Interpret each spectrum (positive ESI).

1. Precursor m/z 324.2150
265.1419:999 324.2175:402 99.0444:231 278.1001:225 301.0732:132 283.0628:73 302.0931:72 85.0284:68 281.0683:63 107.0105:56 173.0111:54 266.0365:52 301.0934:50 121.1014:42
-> Neutral losses: C3H9N to 265.1419. Best ion formula, uncertain: C18H30NO4+. Collision energy 20.

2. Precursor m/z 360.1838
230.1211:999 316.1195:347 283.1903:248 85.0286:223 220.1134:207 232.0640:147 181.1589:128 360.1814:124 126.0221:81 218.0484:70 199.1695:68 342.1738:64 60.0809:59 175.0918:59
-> By mass alone: 85.0286 C4H5O2+, 60.0809 C3H10N+. Collision energy 20.

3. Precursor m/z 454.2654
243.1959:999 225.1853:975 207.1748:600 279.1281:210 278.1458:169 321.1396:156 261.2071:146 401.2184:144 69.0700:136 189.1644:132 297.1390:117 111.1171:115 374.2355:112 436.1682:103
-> Fragments: 401.2184 C20H33O8+, 261.2071 C14H29O4+, 243.1959 C14H27O3+, 225.1853 C14H25O2+, 207.1748 C14H23O+, 69.0700 C5H9+. Best ion formula, uncertain: C20H40NO10+. Collision energy 20.

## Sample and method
Organism listed for the study: Homo sapiens
Study: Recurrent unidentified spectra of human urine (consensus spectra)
